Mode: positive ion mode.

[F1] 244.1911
61.908 : 6%
66.987 : 6%
77.015 : 6%
83.085 : 13% [C6H11+]
83.995 : 6%
97.065 : 7% [C6H9O+]
110.878 : 6%
149.133 : 62% [C11H17+]
159.117 : 16% [C12H15+]
166.159 : 34% [C11H20N+]
167.143 : 33% [C11H19O+]
183.182 : 6%
183.922 : 7%
184.170 : 12% [C11H22NO+]
198.054 : 7%
212.165 : 100% [C12H22NO2+]
229.101 : 28%
235.791 : 6%
ID: Likely formula C13H25NO3 ([M+H]+, ion C13H26NO3+). Confidence 0.83. Eluted at 13.3 min.

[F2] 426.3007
90.055 : 58% [C3H8NO2+]
159.117 : 9% [C12H15+]
172.097 : 44% [C8H14NO3+]
199.149 : 20% [C15H19+]
211.149 : 8% [C16H19+]
213.164 : 31% [C16H21+]
225.164 : 9% [C17H21+]
227.144 : 8% [C16H19O+]
227.180 : 18% [C17H23+]
239.180 : 9% [C18H23+]
241.195 : 15% [C18H25+]
295.242 : 12% [C22H31+]
309.258 : 17% [C23H33+]
319.243 : 42% [C24H31+]
320.246 : 11%
337.253 : 100% [C24H33O+]
338.257 : 26%
426.301 : 31% [C27H40NO3+ precursor]
ID: Likely formula C27H43NO5 ([M+H-2H2O]+, ion C27H40NO3+). Likely class: Steroids and steroid derivatives. Confidence 0.90. Eluted at 13.5 min.

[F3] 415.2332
55.054 : 4%
69.070 : 13% [C5H9+]
83.049 : 7% [C5H7O+]
101.060 : 35% [C5H9O2+]
111.044 : 31% [C6H7O2+]
129.055 : 100% [C6H9O3+]
130.058 : 6%
147.066 : 67% [C6H11O4+]
148.069 : 4%
151.112 : 2%
179.107 : 4% [C11H15O2+]
183.102 : 12% [C10H15O3+]
197.118 : 4%
201.113 : 26% [C10H17O4+]
202.116 : 3%
215.128 : 5% [C11H19O4+]
415.232 : 3% [C21H35O8+ precursor]
ID: Likely formula C21H34O8 ([M+H]+, ion C21H35O8+). Confidence 0.85. Eluted at 13.5 min.

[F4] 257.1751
69.070 : 20% [C5H9+]
83.049 : 4%
101.060 : 36% [C5H9O2+]
111.044 : 20% [C6H7O2+]
129.055 : 100% [C6H9O3+]
133.101 : 2%
147.065 : 91% [C6H11O4+]
179.107 : 4% [C11H15O2+]
183.117 : 2%
197.097 : 2%
197.118 : 7% [C11H17O3+]
197.133 : 3%
211.147 : 2%
239.107 : 2%
239.142 : 2%
257.174 : 47% [C14H25O4+ precursor]
ID: Likely formula C14H24O4 ([M+H]+, ion C14H25O4+). Confidence 0.75. Eluted at 13.8 min.

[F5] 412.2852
76.039 : 20% [C2H6NO2+]
158.081 : 36% [C7H12NO3+]
159.117 : 11% [C12H15+]
199.148 : 16% [C15H19+]
209.133 : 13% [C16H17+]
213.164 : 25% [C16H21+]
225.164 : 10% [C17H21+]
227.144 : 13% [C16H19O+]
227.180 : 22% [C17H23+]
239.180 : 9% [C18H23+]
241.195 : 18% [C18H25+]
295.242 : 23% [C22H31+]
309.258 : 10% [C23H33+]
319.243 : 45% [C24H31+]
320.246 : 17%
337.253 : 100% [C24H33O+]
338.257 : 35%
412.285 : 58% [C26H38NO3+ precursor]
ID: Likely formula C26H41NO5 ([M+H-2H2O]+, ion C26H38NO3+). Likely class: Steroids and steroid derivatives. Confidence 0.88. Eluted at 14.2 min.

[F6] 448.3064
76.039 : 8% [C2H6NO2+]
145.102 : 8% [C11H13+]
158.081 : 9% [C7H12NO3+]
159.118 : 5% [C12H15+]
175.149 : 5% [C13H19+]
199.149 : 6% [C15H19+]
209.134 : 7%
213.163 : 14% [C16H21+]
227.144 : 11% [C16H19O+]
227.181 : 6%
241.197 : 10%
245.155 : 7%
309.261 : 6%
319.243 : 17%
337.252 : 31% [C24H33O+]
355.264 : 100% [C24H35O2+]
412.295 : 8%
448.307 : 9% [C26H42NO5+ precursor]
ID: Tentatively glycocholic acid, CC(CCC(=O)NCC(=O)O)C1CCC2C3C(O)CC4CC(O)CCC4(C)C3CC(O)C12C or a related isomer (C26H43NO6, [M+H-H2O]+). Likely class: Steroids and steroid derivatives. Confidence 0.63. Eluted at 14.2 min.
Possible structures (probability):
  glycocholic acid, CC(CCC(=O)NCC(=O)O)C1CCC2C3C(O)CC4CC(O)CCC4(C)C3CC(O)C12C as [M+H-H2O]+: 6%
  CC(CCC(=O)NCC(=O)O)C1CCC2C3CCC4CC(=O)CCC4(C)C3CC(O)C12C as [M+H]+ (in silico): 5%
  other: 89%

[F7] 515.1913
69.070 : 7% [C5H9+]
97.924 : 2%
117.060 : 2%
137.060 : 4% [C8H9O2+]
149.024 : 100% [C8H5O3+]
189.055 : 5% [C11H9O3+]
193.050 : 33% [C10H9O4+]
217.086 : 20% [C13H13O3+]
245.197 : 3%
252.146 : 2%
261.113 : 5% [C15H17O4+]
309.284 : 2%
341.066 : 9% [C18H13O7+]
352.143 : 2%
359.075 : 9%
366.924 : 2%
385.096 : 4%
427.147 : 7%
ID: Ion formula probably C27H31O10+. Confidence 0.57. Eluted at 15.1 min.

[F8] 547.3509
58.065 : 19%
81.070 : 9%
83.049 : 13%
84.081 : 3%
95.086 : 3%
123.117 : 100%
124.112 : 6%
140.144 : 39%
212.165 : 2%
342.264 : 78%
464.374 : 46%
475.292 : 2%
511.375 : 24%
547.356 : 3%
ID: Neutral losses: HCl to 511.375. Small ions: 140.144 C9H18N+, 124.112 C8H14N+, 123.117 C9H15+, 83.049 C5H7O+, 81.070 C6H9+, 58.065 C3H8N+. Eluted at 15.5 min.

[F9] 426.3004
90.055 : 59% [C3H8NO2+]
159.117 : 9% [C12H15+]
172.097 : 26% [C8H14NO3+]
199.148 : 12% [C15H19+]
209.133 : 19% [C16H17+]
211.149 : 9% [C16H19+]
213.164 : 19% [C16H21+]
225.164 : 11% [C17H21+]
227.144 : 18% [C16H19O+]
227.180 : 17% [C17H23+]
241.195 : 13% [C18H25+]
295.244 : 18%
309.257 : 11% [C23H33+]
319.242 : 51% [C24H31+]
320.246 : 19%
337.253 : 100% [C24H33O+]
338.256 : 35%
426.301 : 23% [C27H40NO3+ precursor]
ID: Likely formula C27H43NO5 ([M+H-2H2O]+, ion C27H40NO3+). Likely class: Steroids and steroid derivatives. Confidence 0.90. Eluted at 15.7 min.

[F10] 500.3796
57.070 : 9% [C4H9+]
69.070 : 2%
71.085 : 28% [C5H11+]
73.065 : 5% [C4H9O+]
87.044 : 5% [C4H7O2+]
89.060 : 100% [C4H9O2+]
107.070 : 8% [C4H11O3+]
113.133 : 3%
117.091 : 5% [C6H13O2+]
133.086 : 46% [C6H13O3+]
177.112 : 8% [C8H17O4+]
ID: Tentatively CCCCCCCCOCCOCCOCCOCCOCCOCCOCCOCCO (C24H50O9, [M+NH4]+). Likely class: Organooxygen compounds. Confidence 0.65. Eluted at 16.4 min.
Possible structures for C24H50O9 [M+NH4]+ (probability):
  CCCCCCCCOCCOCCOCCOCCOCCOCCOCCOCCO: 65%
  other: 35%

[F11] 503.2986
73.065 : 100% [C4H9O+]
83.085 : 2%
89.060 : 33% [C4H9O2+]
98.984 : 9% [H4O4P+]
101.096 : 6% [C6H13O+]
107.070 : 3%
125.000 : 3%
131.107 : 24% [C7H15O2+]
145.122 : 12% [C8H17O2+]
169.026 : 3%
187.037 : 11% [C4H12O6P+]
243.100 : 19% [C8H20O6P+]
467.234 : 3%
ID: Likely formula C22H47O10P ([M+H]+, ion C22H48O10P+). Likely class: Organic phosphoric acids and derivatives. Confidence 0.81. Eluted at 16.5 min.
Possible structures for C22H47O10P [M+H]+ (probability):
  CCCCOCCOCCOP(=O)(OCCOCCOCCC)OCCOCCOCCC (in silico): 16%
  other: 84%

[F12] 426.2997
90.055 : 51% [C3H8NO2+]
103.039 : 16% [C4H7O3+]
159.117 : 12% [C12H15+]
172.097 : 21% [C8H14NO3+]
199.148 : 15% [C15H19+]
209.133 : 20% [C16H17+]
211.148 : 12% [C16H19+]
213.164 : 25% [C16H21+]
215.089 : 10%
225.164 : 14% [C17H21+]
227.144 : 19% [C16H19O+]
227.179 : 16% [C17H23+]
241.195 : 12% [C18H25+]
295.242 : 17% [C22H31+]
309.257 : 10% [C23H33+]
319.242 : 51% [C24H31+]
337.253 : 100% [C24H33O+]
426.298 : 27% [C27H40NO3+ precursor]
ID: Likely formula C27H43NO5 ([M+H-2H2O]+, ion C27H40NO3+). Likely class: Steroids and steroid derivatives. Confidence 0.88. Eluted at 16.5 min.

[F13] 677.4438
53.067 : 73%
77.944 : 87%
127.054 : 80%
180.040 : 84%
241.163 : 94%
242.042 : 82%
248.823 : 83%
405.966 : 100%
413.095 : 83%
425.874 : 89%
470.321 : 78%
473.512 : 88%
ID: Composition C33H66NaO12+; not identified further. Another ion of the same compound would help confirm this. Eluted at 17.3 min.

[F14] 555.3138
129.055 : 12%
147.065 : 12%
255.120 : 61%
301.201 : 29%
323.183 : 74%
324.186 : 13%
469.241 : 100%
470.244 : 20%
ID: Candidate ion formulas, none certain: C27H48NaO10+, score 0.59. The first would be C27H48O10 as [M+Na]+. Under C27H48NaO10+: fragment formulas: 469.241 C22H38NaO9+, 323.183 C16H28NaO5+, 301.201 C16H29O5+, 255.120 C11H20NaO5+, 147.065 C6H11O4+, 129.055 C6H9O3+. Eluted at 17.4 min.

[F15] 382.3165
57.070 : 8% [C4H9+]
69.070 : 3%
71.085 : 29% [C5H11+]
73.065 : 8% [C4H9O+]
83.085 : 3%
85.101 : 26% [C6H13+]
89.060 : 100% [C4H9O2+]
94.061 : 2%
107.070 : 10% [C4H11O3+]
127.112 : 5% [C8H15O+]
133.086 : 55% [C6H13O3+]
151.097 : 5% [C6H15O4+]
171.174 : 2%
177.112 : 8% [C8H17O4+]
195.123 : 2%
213.103 : 2%
239.150 : 5% [C10H23O6+]
ID: Tentatively 3,6,9,12,15-Pentaoxatetracosan-1-ol, CCCCCCCCCOCCOCCOCCOCCOCCO or a related isomer (C19H40O6, [M+NH4]+). Likely class: Organooxygen compounds. Confidence 0.51. Eluted at 17.6 min.
Possible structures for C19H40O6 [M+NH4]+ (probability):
  3,6,9,12,15-Pentaoxatetracosan-1-ol, CCCCCCCCCOCCOCCOCCOCCOCCO: 37%
  CCC(C)CCCCCOCCOCCOCCOCCOCCO: 7%
  CCCCCCC(C)COCCOCCOCCOCCOCCO: 7%
  CCCC(C)CCCCOCCOCCOCCOCCOCCO: 5%
  CCCCCC(C)CCOCCOCCOCCOCCOCCO: 5%
  other: 39%

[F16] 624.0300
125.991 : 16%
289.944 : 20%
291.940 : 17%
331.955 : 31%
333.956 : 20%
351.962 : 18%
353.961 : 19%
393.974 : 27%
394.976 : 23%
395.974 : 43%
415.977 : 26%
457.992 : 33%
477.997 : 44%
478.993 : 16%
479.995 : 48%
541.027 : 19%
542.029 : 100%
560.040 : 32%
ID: Reads as inorganic or metal-containing ion. Confidence 0.65. Eluted at 18.1 min.

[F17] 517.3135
55.054 : 2%
57.070 : 5% [C4H9+]
73.065 : 73% [C4H9O+]
89.060 : 100% [C4H9O2+]
98.984 : 5% [H4O4P+]
101.096 : 7% [C6H13O+]
104.107 : 8%
107.070 : 11% [C4H11O3+]
124.999 : 2%
131.107 : 10% [C7H15O2+]
145.122 : 24% [C8H17O2+]
187.038 : 6%
243.100 : 6% [C8H20O6P+]
ID: Ion formula probably C23H50O10P+. Confidence 0.61. Eluted at 18.1 min.

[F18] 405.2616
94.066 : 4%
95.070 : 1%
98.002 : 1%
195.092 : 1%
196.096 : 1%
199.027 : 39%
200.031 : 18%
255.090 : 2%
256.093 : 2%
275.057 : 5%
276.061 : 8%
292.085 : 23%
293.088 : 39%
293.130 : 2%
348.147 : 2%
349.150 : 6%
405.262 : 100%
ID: Composition C22H38NaO5+; not identified further. A better scan would help confirm this. Much of the strong signal is not assigned to this ion. Eluted at 18.8 min.

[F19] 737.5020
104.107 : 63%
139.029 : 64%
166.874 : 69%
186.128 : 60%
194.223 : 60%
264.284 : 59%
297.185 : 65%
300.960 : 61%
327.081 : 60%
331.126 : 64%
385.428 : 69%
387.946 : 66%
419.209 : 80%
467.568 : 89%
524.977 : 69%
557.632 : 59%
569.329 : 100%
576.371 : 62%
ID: Ion formula probably C36H74NaO13+. Another ion of the same compound would help confirm this. Eluted at 19.0 min.

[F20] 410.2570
94.065 : 6% [C6H8N+]
98.000 : 7%
100.112 : 8% [C6H14N+]
119.060 : 5% [C7H7N2+]
122.995 : 61%
179.058 : 21% [C5H12N2O3P+]
199.027 : 54% [C7H8N2O3P+]
205.074 : 43% [C7H14N2O3P+]
216.053 : 58% [C7H11N3O3P+]
235.121 : 8% [C9H20N2O3P+]
255.089 : 11% [C11H16N2O3P+]
261.136 : 17% [C11H22N2O3P+]
272.116 : 8% [C11H19N3O3P+]
298.132 : 100% [C13H21N3O3P+]
299.135 : 12%
317.199 : 7% [C15H30N2O3P+]
354.194 : 31% [C17H29N3O3P+]
410.257 : 8% [C21H37N3O3P+ precursor]
ID: Ion formula probably C21H37N3O3P+. Confidence 0.59. Eluted at 19.2 min.

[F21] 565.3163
77.030 : 5%
107.049 : 7% [C7H7O+]
110.893 : 4%
113.031 : 4%
115.845 : 4%
149.096 : 12% [C10H13O+]
176.838 : 4%
233.155 : 4%
285.077 : 30% [C16H13O5+]
287.092 : 50% [C16H15O5+]
305.102 : 6% [C16H17O6+]
311.683 : 4%
341.139 : 100% [C20H21O5+]
417.175 : 10%
432.219 : 5%
435.183 : 19%
437.279 : 6%
502.655 : 4%
ID: Ion formula probably C34H45O7+. Confidence 0.73. Eluted at 20.6 min.

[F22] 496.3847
57.070 : 5% [C4H9+]
59.049 : 10% [C3H7O+]
71.085 : 9% [C5H11+]
73.065 : 2%
85.101 : 8% [C6H13+]
89.060 : 13% [C4H9O2+]
103.076 : 2%
117.055 : 100% [C5H9O3+]
133.086 : 4% [C6H13O3+]
161.081 : 4%
ID: [M+NH4]+ of C25H50O8; probably CCCCCCCCCCCCOCCOCCOCCOCCOCCOCC(=O)OC or a near isomer. Confidence 0.72. Eluted at 20.6 min.
Possible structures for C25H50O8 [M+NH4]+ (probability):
  CCCCCCCCCCCCOCCOCCOCCOCCOCCOCC(=O)OC: 72%
  other: 28%

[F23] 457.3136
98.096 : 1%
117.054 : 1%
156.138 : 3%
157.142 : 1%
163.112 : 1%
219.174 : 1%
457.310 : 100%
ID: Small ions: 163.112 C11H15O+, 156.138 C9H18NO+, 117.054 C5H9O3+, 98.096 C6H12N+. Eluted at 20.7 min.

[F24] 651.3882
90.999 : 3%
233.154 : 100% [C15H21O2+]
333.114 : 9%
337.148 : 4%
389.175 : 14% [C25H25O4+]
393.208 : 5%
403.175 : 15% [C22H27O7+]
445.237 : 18% [C29H33O4+]
449.268 : 28% [C29H37O4+]
471.298 : 5%
477.275 : 7%
489.302 : 10% [C32H41O4+]
501.303 : 12%
503.316 : 20% [C33H43O4+]
505.331 : 12% [C33H45O4+]
531.363 : 8%
549.337 : 16% [C38H45O3+]
591.391 : 5%
ID: Ion formula probably C39H55O8+. Confidence 0.65. Eluted at 21.8 min.

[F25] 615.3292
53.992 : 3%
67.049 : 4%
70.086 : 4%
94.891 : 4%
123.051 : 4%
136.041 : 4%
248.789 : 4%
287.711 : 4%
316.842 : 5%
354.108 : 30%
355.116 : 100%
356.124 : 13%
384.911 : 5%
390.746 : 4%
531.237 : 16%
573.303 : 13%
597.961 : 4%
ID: Candidate ion formulas, none certain: C31H52O10P+, score 0.12. Eluted at 21.9 min.

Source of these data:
Source given for the study: environmental samples
Instrument: Q Exactive
Preparation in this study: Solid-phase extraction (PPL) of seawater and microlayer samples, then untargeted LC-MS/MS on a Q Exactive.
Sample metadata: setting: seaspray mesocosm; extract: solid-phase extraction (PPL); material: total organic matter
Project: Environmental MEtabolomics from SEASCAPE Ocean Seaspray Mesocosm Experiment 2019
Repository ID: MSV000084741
